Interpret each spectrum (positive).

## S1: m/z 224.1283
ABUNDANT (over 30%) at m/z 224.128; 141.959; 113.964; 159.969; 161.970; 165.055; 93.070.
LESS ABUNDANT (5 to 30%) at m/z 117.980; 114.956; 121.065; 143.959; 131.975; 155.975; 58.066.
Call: Ion formula C12H18NO3+; adduct and structure open. A better scan would help confirm this. Some main peaks are unassigned, so the spectrum may be mixed. Eluted at 6.6 min.

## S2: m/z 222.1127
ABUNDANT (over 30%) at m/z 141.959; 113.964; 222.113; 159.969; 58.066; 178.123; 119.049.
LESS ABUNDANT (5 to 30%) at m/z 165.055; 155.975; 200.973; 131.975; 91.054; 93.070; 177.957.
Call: Ion formula probably C12H16NO3+. Some main peaks are unassigned, so the spectrum may be mixed. Eluted at 6.6 min.

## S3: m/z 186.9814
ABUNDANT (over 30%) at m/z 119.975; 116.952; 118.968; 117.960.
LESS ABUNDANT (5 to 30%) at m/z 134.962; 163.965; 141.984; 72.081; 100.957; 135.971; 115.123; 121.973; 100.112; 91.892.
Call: Likely inorganic or metal-containing ion. (p = 0.80). Eluted at 6.6 min.

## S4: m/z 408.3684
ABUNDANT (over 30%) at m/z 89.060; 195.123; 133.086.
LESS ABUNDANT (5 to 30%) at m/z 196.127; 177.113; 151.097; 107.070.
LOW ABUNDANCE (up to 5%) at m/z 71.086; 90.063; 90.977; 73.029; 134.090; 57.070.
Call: Tentatively 2-[2-[2-(2-tetradecoxyethoxy)ethoxy]ethoxy]ethanol, CCCCCCCCCCCCCCOCCOCCOCCOCCO or a related isomer (C22H46O5, [M+NH4]+). (p = 0.64). Eluted at 6.6 min.
Structure candidates for C22H46O5 [M+NH4]+, most likely first: 2-[2-[2-(2-tetradecoxyethoxy)ethoxy]ethoxy]ethanol, CCCCCCCCCCCCCCOCCOCCOCCOCCO (0.64) | none of these (0.36)
Peaks: 195.123 C8H19O5+ | 151.097 C6H15O4+ | 107.070 C4H11O3+ | 71.086 C5H11+

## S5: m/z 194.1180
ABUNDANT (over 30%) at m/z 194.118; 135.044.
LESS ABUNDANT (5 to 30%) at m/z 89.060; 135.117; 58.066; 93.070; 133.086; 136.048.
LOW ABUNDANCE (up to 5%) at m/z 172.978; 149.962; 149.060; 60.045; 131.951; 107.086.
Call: Ion formula probably C11H16NO2+. (p = 0.80). Eluted at 6.6 min.
Structure candidates, most likely first: (3-carboxyphenyl)methyl-trimethylazanium, C[N+](C)(C)Cc1cccc(C(=O)O)c1 as [M]+ (0.30) | (4-carboxyphenyl)methyl-trimethylazanium, C[N+](C)(C)Cc1ccc(C(=O)O)cc1 as [M]+ (0.17) | 1,3-Benzodioxolylbutanamine, CCC(N)Cc1ccc2c(c1)OCO2 as [M+H]+ (0.07) | none of these (0.46)
Peaks: 194.118 C11H16NO2+ (precursor) | 149.060 C9H9O2+ (C2H7N lost) | 135.117 C10H15+ (CHNO2 lost) | 135.044 C8H7O2+ (C3H9N lost) | 107.086 C8H11+ (C3H5NO2 lost) | 93.070 C7H9+ | 60.045 C2H6NO+ | 58.066 C3H8N+

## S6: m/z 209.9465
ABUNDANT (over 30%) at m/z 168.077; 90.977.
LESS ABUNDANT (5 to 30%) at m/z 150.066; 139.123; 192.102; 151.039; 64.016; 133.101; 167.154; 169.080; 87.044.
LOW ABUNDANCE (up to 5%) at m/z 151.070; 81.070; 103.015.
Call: No annotation. Eluted at 6.6 min.

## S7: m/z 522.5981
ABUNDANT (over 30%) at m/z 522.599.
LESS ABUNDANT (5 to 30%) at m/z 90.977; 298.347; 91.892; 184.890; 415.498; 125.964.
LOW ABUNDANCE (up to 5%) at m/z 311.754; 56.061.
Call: Ion formula probably C36H76N+. Eluted at 6.7 min.

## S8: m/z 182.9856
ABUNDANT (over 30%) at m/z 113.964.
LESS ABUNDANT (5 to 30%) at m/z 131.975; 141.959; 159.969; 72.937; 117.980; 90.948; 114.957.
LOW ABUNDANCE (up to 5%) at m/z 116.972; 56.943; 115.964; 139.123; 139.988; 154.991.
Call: Likely inorganic or metal-containing ion. (p = 0.80). Eluted at 6.7 min.

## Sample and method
Sample origin: Homo sapiens
Mass spectrometer: Q Exactive
Sample: material: serum
Project: U19 T1000 Serum Untargeted Metabolomics
